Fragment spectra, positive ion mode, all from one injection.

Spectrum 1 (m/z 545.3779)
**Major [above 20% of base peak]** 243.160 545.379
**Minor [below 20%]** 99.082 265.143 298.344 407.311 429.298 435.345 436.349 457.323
Tentative composition C31H54NaO6+. Retention time: 608 s.
Annotated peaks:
- m/z 99.082 C6H11O+
- m/z 407.311 C23H44NaO4+
- m/z 429.298 C25H42NaO4+

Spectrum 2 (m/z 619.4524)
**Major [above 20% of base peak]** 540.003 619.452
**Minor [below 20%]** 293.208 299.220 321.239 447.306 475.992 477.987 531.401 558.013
Tentative composition C35H64NaO7+. Retention time: 618 s.

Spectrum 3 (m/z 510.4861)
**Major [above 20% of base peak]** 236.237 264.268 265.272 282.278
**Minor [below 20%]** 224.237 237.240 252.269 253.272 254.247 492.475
A weak lead: Cer 32:1;O2, C32H63NO3, [M+H]+. (p = 0.60). Retention time: 623 s.
Annotated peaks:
- m/z 224.237 C15H30N+
- m/z 236.237 C16H30N+
- m/z 252.269 C17H34N+
- m/z 254.247 C16H32NO+
- m/z 264.268 C18H34N+
- m/z 282.278 C18H36NO+
- m/z 492.475 C32H62NO2+

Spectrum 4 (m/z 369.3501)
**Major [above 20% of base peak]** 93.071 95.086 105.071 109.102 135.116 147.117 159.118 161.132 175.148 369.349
Tentatively 5-beta-cholestan-3-beta,6-beta-diol, CC(C)CCCC(C)C1CCC2C3CC(O)C4CC(O)CCC4(C)C3CCC12C or a related isomer (C27H48O2, [M+H-2H2O]+). Likely class: Steroids and steroid derivatives. (p = 0.66). Retention time: 637 s.
Possible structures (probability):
- Cholesterol, CC(C)CCCC(C)C1CCC2C3CC=C4CC(O)CCC4(C)C3CCC12C as [M+H-H2O]+ (0.30)
- 5-beta-cholestan-3-beta,6-beta-diol, CC(C)CCCC(C)C1CCC2C3CC(O)C4CC(O)CCC4(C)C3CCC12C as [M+H-2H2O]+ (0.05)
- something else (0.65)
Annotated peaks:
- m/z 93.071 C7H9+
- m/z 95.086 C7H11+
- m/z 105.071 C8H9+
- m/z 109.102 C8H13+
- m/z 135.116 C10H15+
- m/z 147.117 C11H15+
- m/z 159.118 C12H15+
- m/z 161.132 C12H17+
- m/z 175.148 C13H19+
- m/z 369.349 precursor

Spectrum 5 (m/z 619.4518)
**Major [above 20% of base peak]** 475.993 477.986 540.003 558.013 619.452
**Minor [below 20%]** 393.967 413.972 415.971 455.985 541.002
Tentative composition C35H64NaO7+. This scan alone may not settle the call. Some main peaks are unassigned, so the spectrum may be mixed. Retention time: 638 s.

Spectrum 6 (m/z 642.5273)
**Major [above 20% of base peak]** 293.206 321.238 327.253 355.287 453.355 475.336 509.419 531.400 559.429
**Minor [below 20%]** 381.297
Tentative composition C37H72NO7+. Another ion of the same compound would help confirm this. (p = 0.56). Retention time: 644 s.
Annotated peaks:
- m/z 327.253 C19H35O4+
- m/z 355.287 C21H39O4+
- m/z 381.297 C23H41O4+
- m/z 453.355 C27H49O5+
- m/z 509.419 C31H57O5+

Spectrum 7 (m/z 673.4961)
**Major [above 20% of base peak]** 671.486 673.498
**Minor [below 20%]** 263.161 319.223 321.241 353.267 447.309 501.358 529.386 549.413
Tentative composition C39H70NaO7+. This scan alone may not settle the call. (p = 0.71). Retention time: 646 s.
Annotated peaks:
- m/z 263.161 C14H24NaO3+
- m/z 319.223 C18H32NaO3+
- m/z 501.358 C29H50NaO5+
- m/z 529.386 C31H54NaO5+
- m/z 673.498 precursor

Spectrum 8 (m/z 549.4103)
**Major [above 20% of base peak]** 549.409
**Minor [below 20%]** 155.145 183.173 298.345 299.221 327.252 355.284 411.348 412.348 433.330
Tentative composition C31H58NaO6+. Retention time: 649 s.
Annotated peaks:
- m/z 155.145 C10H19O+
- m/z 183.173 C12H23O+
- m/z 433.330 C25H46NaO4+
- m/z 549.409 precursor

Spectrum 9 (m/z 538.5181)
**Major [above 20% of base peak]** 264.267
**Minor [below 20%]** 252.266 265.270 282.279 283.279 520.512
A weak lead: Cer 34:1;O2, C34H67NO3, [M+H]+. This scan alone may not settle the call. (p = 0.66). Retention time: 658 s.
Annotated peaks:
- m/z 252.266 C17H34N+
- m/z 264.267 C18H34N+
- m/z 282.279 C18H36NO+
- m/z 520.512 C34H66NO2+

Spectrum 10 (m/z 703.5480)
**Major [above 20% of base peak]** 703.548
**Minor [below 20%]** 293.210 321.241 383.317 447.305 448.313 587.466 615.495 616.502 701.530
Tentative composition C41H76NaO7+. Retention time: 709 s.
Annotated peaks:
- m/z 447.305 C25H44NaO5+
- m/z 587.466 C35H64NaO5+
- m/z 703.548 precursor

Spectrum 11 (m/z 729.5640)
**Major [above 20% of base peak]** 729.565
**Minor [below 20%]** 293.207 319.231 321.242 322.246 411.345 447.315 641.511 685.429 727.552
Tentative composition C43H78NaO7+. Retention time: 713 s.
Annotated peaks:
- m/z 293.207 C16H30NaO3+
- m/z 319.231 C20H31O3+
- m/z 447.315 C27H43O5+
- m/z 729.565 precursor

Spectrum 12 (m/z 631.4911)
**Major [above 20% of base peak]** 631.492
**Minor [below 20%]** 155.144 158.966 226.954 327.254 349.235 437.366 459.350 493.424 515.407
Composition C37H68NaO6+; not identified further. Likely class: Glycerolipids. (p = 0.96). Retention time: 729 s.
Annotated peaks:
- m/z 155.144 C10H19O+
- m/z 459.350 C27H48NaO4+
- m/z 515.407 C31H56NaO4+
- m/z 631.492 precursor

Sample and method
Source given for the study: food metagenome
MS platform: maXis
Preparation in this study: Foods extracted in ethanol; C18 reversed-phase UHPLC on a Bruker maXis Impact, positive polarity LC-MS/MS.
Extract: ethanol
Method: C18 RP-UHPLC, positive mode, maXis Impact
Material: food
Dose: 1x dilution
Dataset: FOOD Project - Plate 1
Accession: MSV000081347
